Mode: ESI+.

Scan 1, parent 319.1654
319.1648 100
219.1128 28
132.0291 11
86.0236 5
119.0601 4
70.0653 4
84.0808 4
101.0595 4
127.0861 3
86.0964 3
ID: Ion formula probably C17H23N2O4+. Confidence 0.67. RT = 2.3 min.
Assigned peaks: 319.1648 = precursor | 219.1128 = C12H15N2O2+ | 132.0291 = C4H6NO4+ | 127.0861 = C6H11N2O+ | 119.0601 = C7H7N2+ | 101.0595 = C5H9O2+ | 86.0964 = C5H12N+ | 86.0236 = C3H4NO2+ | 84.0808 = C5H10N+ | 70.0653 = C4H8N+

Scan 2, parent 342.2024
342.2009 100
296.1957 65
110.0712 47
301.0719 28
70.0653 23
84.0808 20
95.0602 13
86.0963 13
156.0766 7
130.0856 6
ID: Ion formula probably C16H28N3O5+. This scan alone may not settle the call. Confidence 0.68. RT = 2.4 min.
Assigned peaks: 342.2009 = precursor | 296.1957 = C15H26N3O3+ loss of CH2O2 | 156.0766 = C6H10N3O2+ | 130.0856 = C6H12NO2+ | 110.0712 = C5H8N3+ | 95.0602 = C5H7N2+ | 86.0963 = C5H12N+ | 84.0808 = C5H10N+ | 70.0653 = C4H8N+

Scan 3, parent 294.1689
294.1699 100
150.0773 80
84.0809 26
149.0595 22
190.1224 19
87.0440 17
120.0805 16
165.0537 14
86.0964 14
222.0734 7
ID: Ion formula probably C16H24NO4+. This scan alone may not settle the call. Confidence 0.81. RT = 2.4 min.
Assigned peaks: 294.1699 = precursor | 190.1224 = C12H16NO+ | 165.0537 = C9H9O3+ | 149.0595 = C9H9O2+ | 120.0805 = C8H10N+ | 87.0440 = C4H7O2+ | 86.0964 = C5H12N+ | 84.0809 = C5H10N+

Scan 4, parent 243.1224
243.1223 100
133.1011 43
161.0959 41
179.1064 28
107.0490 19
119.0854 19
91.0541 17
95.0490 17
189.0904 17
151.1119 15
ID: Precursor loses 3 H2O to 189.0904, CH2O2 + H2O to 179.1064. By mass alone: 151.1119 C10H15O+, 133.1011 C10H13+, 119.0854 C9H11+, 107.0490 C7H7O+, 95.0490 C6H7O+, 91.0541 C7H7+. Possible markers: 91.0541 (benzyl or tropylium). No formula scored well. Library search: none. RT = 2.4 min

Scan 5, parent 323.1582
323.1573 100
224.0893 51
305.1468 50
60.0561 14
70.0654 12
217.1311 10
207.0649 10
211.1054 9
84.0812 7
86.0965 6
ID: Precursor loses H2O to 305.1468. By mass alone: 86.0965 C5H12N+, 84.0812 C5H10N+, 70.0654 C4H8N+. Possible markers: 70.0654 (proline immonium). No formula scored well. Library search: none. RT = 2.3 min

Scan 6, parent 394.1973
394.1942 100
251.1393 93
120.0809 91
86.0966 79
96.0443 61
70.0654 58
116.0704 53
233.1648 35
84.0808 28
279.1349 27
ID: By mass alone: 120.0809 C8H10N+, 116.0704 C5H10NO2+, 96.0443 C5H6NO+, 86.0966 C5H12N+, 84.0808 C5H10N+, 70.0654 C4H8N+. Possible markers: 120.0809 (phenylalanine immonium), 86.0966 (leucine or isoleucine immonium), 84.0808 (lysine or pipecolate immonium). Tentative formulas, best first: C19H28N3O6+ 0.08. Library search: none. RT = 2.2 min

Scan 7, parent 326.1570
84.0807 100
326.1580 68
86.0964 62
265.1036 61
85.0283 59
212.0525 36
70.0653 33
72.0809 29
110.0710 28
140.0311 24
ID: By mass alone: 110.0710 C5H8N3+, 86.0964 C5H12N+, 85.0283 C4H5O2+, 84.0807 C5H10N+, 72.0809 C4H10N+, 70.0653 C4H8N+. Possible markers: 110.0710 (histidine immonium), 86.0964 (leucine or isoleucine immonium), 84.0807 (lysine or pipecolate immonium). No formula scored well. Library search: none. RT = 2.3 min

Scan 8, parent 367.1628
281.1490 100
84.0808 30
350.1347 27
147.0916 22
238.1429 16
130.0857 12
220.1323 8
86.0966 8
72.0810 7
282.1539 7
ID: Ion formula probably C16H23N4O6+. Confidence 0.81. RT = 2.3 min.
Assigned peaks: 350.1347 = C16H20N3O6+ loss of NH3 | 281.1490 = C14H21N2O4+ loss of C2H2N2O2 | 238.1429 = C13H20NO3+ | 220.1323 = C13H18NO2+ | 147.0916 = C9H11N2+ | 130.0857 = C6H12NO2+ | 86.0966 = C5H12N+ | 84.0808 = C5H10N+ | 72.0810 = C4H10N+

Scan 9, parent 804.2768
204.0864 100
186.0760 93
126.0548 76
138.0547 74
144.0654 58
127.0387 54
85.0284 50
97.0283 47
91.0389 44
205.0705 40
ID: By mass alone: 144.0654 C6H10NO3+, 138.0547 C7H8NO2+, 127.0387 C6H7O3+, 126.0548 C6H8NO2+, 97.0283 C5H5O2+, 91.0389 C3H7O3+, 85.0284 C4H5O2+. No formula scored well. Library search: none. RT = 2.3 min

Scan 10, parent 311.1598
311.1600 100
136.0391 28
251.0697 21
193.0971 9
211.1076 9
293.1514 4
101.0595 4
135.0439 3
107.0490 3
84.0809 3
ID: Ion formula probably C15H23N2O5+. This scan alone may not settle the call. Confidence 0.72. RT = 2.3 min.
Assigned peaks: 311.1600 = precursor | 211.1076 = C10H15N2O3+ | 193.0971 = C10H13N2O2+ | 136.0391 = C7H6NO2+ | 135.0439 = C8H7O2+ | 107.0490 = C7H7O+ | 101.0595 = C5H9O2+ | 84.0809 = C5H10N+

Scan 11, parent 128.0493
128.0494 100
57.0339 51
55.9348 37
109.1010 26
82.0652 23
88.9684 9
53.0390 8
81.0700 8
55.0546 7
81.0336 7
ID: Ion formula probably C9H6N+. Another ion of the same compound would help confirm this. RT = 2.3 min

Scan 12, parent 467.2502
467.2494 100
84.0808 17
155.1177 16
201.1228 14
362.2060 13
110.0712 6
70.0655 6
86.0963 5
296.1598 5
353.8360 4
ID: Ion formula probably C22H35N4O7+. This scan alone may not settle the call. Confidence 0.72. RT = 2.2 min.
Assigned peaks: 467.2494 = precursor | 362.2060 = C19H28N3O4+ | 296.1598 = C14H22N3O4+ | 201.1228 = C9H17N2O3+ | 155.1177 = C8H15N2O+ | 110.0712 = C5H8N3+ | 86.0963 = C5H12N+ | 84.0808 = C5H10N+ | 70.0655 = C4H8N+

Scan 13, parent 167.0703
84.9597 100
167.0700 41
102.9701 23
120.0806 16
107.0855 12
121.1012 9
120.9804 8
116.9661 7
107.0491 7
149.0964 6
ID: By mass alone: 107.0855 C8H11+, 107.0491 C7H7O+. No formula scored well. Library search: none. RT = 2.2 min

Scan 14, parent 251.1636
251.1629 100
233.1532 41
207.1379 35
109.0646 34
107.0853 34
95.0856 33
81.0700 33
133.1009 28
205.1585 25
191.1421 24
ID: Precursor loses H2O to 233.1532, CH2O2 to 205.1585, C2H4O2 to 191.1421. By mass alone: 133.1009 C10H13+, 109.0646 C7H9O+, 107.0853 C8H11+, 95.0856 C7H11+, 81.0700 C6H9+. No formula scored well. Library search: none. RT = 2.4 min

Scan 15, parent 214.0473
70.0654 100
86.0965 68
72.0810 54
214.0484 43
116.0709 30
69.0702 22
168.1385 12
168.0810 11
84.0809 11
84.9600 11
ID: Ion formula probably C10H9NNaO3+. Another ion of the same compound would help confirm this. Much of the strong signal is not assigned to this ion. RT = 2.3 min

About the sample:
Organism or sample type: Mus musculus
Instrument: Q Exactive
Sample metadata: extract: methanol-water (1:1); sleep: ad libitum; method: C18 reverse phase, positive mode, Q Exactive; strain: C57BL/6N; material: stool; time: pre sleep deprivation; latitude and longitude as deposited: 42.06 N, 87.67 W; treatment: MV
Study: ONR Primary - Stool
